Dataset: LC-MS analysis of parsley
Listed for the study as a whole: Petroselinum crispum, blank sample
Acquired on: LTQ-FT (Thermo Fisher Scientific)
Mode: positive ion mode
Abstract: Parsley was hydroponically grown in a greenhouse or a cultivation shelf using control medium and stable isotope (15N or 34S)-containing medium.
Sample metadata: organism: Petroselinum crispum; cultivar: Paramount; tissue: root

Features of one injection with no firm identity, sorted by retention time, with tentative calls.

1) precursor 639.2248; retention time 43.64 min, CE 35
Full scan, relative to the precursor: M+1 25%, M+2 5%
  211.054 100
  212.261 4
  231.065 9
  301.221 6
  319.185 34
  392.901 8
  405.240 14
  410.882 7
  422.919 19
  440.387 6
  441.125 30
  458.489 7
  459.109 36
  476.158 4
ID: Not annotated.

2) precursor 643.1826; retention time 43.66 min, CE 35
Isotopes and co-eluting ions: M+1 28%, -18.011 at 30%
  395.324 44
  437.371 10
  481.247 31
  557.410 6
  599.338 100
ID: Ion formula probably C26H36NaO17+. Another ion of the same compound would help confirm this. Much of the strong signal is not assigned to this ion.

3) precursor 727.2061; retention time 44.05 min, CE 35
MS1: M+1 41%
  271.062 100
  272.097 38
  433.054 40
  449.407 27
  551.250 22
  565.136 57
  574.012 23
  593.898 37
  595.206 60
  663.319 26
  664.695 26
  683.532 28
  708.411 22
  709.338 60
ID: Ion formula probably C32H39O19+. Much of the strong signal is not assigned to this ion.

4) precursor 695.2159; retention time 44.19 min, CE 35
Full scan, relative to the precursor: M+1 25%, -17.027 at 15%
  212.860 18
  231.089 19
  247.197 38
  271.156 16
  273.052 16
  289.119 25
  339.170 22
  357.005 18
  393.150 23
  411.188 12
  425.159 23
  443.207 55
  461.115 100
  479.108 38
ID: Candidate ion formulas, none certain: C43H33F2N2O3S+ (score 0.18, explains 88%).

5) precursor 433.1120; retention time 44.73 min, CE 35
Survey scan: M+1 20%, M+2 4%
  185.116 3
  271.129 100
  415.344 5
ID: Ion formula probably C21H21O10+. A better scan would help confirm this. Much of the strong signal is not assigned to this ion.

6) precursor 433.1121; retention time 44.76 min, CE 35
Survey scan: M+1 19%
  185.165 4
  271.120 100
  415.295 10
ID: Ion formula probably C21H21O10+. A better scan would help confirm this.

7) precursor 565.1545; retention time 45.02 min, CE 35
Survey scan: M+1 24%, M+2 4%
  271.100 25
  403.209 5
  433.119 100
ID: Ion formula probably C26H29O14+. A better scan would help confirm this. Much of the strong signal is not assigned to this ion.

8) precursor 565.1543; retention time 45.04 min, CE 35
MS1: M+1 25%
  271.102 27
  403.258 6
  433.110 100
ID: Ion formula probably C26H29O14+. A better scan would help confirm this.

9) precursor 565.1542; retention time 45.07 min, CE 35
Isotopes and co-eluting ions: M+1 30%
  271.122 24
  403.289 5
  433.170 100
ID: Ion formula C26H29O14+; adduct and structure open. A better scan would help confirm this. Much of the strong signal is not assigned to this ion.

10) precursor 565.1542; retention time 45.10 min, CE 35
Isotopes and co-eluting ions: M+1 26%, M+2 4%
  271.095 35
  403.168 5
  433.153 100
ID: Ion formula C26H29O14+; adduct and structure open. A better scan would help confirm this.

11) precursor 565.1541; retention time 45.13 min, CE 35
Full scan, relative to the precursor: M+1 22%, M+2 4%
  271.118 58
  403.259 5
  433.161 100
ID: Ion formula C26H29O14+; adduct and structure open. A better scan would help confirm this. Much of the strong signal is not assigned to this ion.

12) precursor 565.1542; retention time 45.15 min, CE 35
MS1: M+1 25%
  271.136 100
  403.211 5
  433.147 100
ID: Ion formula probably C26H29O14+. A better scan would help confirm this.

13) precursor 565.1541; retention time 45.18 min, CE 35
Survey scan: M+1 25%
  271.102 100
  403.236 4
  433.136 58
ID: Ion formula probably C26H29O14+. A better scan would help confirm this.
Peak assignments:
271.102 C9H19O9+
433.136 C18H25O12+

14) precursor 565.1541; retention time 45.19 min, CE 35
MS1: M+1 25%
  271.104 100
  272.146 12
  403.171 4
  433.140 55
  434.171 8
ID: Ion formula probably C26H29O14+. A better scan would help confirm this.

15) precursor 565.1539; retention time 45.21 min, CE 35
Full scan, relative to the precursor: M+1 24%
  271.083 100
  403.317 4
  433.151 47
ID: Ion formula probably C26H29O14+. A better scan would help confirm this.
